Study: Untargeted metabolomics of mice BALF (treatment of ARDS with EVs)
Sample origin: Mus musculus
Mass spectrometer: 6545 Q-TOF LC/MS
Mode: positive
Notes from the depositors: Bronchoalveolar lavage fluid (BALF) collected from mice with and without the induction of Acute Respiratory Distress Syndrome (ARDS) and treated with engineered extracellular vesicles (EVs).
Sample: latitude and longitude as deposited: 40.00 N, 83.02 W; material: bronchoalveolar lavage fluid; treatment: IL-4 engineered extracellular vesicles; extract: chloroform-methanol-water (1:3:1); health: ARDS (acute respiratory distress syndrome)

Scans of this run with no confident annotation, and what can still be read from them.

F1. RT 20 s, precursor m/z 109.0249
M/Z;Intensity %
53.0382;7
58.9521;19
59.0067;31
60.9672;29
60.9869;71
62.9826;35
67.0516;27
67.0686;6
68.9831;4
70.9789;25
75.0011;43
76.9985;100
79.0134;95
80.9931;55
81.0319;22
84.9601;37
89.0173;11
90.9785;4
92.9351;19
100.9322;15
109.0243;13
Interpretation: Mass differences fit C2H4 to 80.9931, CH2O to 79.0134, CH4O to 76.9985, C2H6O to 62.9826.

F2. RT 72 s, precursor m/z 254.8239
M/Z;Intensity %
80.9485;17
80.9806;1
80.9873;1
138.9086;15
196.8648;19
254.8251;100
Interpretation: Likely inorganic or metal-containing ion. Confidence 0.80.

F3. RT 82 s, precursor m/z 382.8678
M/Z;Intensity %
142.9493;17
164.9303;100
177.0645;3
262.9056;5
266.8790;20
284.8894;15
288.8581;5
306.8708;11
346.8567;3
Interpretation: Likely inorganic or metal-containing ion. Confidence 0.80.

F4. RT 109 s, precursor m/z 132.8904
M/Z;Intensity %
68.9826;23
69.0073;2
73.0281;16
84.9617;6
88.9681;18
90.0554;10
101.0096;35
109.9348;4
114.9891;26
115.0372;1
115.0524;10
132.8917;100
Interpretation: Unknown.

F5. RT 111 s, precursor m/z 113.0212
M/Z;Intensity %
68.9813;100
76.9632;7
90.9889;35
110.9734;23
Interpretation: Ion formula probably C3H6NaO3+. Another ion of the same compound would help confirm this. Some main peaks are unassigned, so the spectrum may be mixed.

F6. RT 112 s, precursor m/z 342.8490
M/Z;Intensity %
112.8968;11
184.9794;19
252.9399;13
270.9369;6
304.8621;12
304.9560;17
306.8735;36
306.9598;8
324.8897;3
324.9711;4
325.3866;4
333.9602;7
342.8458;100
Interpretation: Likely inorganic or metal-containing ion. Confidence 0.65.

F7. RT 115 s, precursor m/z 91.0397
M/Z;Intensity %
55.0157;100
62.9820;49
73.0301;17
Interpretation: C3H7O3+; most likely C3H6O3 as [M+H]+. No structure assigned.

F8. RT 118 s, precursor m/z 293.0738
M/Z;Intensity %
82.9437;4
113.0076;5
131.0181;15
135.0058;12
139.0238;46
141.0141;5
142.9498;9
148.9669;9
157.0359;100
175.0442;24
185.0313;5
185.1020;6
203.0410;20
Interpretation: Candidate ion formulas, none certain: C8H13N4O8+ (score 0.12, explains 51%).

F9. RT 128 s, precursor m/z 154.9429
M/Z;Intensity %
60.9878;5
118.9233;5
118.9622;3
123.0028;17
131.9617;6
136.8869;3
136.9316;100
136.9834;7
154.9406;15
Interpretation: Likely inorganic or metal-containing ion. Confidence 0.80.

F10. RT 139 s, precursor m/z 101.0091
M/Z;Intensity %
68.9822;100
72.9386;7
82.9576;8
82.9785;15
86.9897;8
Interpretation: Likely inorganic or metal-containing ion. Confidence 0.80.

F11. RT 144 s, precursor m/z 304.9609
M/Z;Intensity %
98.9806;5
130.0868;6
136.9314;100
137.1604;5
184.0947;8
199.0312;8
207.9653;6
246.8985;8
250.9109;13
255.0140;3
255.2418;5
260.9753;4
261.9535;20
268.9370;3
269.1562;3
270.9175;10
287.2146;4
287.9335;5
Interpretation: Likely inorganic or metal-containing ion. Confidence 0.65.

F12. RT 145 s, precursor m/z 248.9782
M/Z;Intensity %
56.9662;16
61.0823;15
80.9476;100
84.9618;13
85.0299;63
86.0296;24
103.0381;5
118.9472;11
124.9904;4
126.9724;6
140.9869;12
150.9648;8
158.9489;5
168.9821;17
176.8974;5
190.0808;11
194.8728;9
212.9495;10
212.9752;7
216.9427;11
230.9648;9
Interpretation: Likely inorganic or metal-containing ion. Confidence 0.65.

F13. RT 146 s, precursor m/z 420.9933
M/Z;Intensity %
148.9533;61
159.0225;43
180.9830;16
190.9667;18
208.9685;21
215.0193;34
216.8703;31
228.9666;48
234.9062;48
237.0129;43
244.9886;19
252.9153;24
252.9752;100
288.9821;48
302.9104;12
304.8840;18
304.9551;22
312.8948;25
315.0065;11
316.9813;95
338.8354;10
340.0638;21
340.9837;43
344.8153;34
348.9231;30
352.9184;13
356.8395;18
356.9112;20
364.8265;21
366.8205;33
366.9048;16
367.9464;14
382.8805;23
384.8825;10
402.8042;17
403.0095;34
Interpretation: Likely inorganic or metal-containing ion. Confidence 0.65.

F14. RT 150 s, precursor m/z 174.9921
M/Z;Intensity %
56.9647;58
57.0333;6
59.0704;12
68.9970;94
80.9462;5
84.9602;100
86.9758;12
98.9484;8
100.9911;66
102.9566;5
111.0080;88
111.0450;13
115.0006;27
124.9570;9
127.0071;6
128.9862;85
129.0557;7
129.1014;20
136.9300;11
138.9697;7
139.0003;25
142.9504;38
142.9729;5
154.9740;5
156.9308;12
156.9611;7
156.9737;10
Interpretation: Mass differences fit CH2O2 to 128.9862, C2H2O3 to 100.9911.

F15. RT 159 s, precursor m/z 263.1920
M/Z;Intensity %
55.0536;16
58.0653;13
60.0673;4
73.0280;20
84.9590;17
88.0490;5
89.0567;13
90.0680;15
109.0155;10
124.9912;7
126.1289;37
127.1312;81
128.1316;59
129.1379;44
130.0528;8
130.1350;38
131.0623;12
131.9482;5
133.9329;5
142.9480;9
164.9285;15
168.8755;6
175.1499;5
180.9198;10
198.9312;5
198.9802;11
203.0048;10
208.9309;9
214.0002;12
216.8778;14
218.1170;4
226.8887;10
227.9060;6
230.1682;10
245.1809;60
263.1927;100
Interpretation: Mass differences fit H2O to 245.1809.

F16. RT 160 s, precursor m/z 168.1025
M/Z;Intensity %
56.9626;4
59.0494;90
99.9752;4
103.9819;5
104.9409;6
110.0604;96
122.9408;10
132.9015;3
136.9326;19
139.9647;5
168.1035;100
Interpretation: Candidate ion formulas, none certain: C9H14NO2+ (score 0.27, explains 44%).
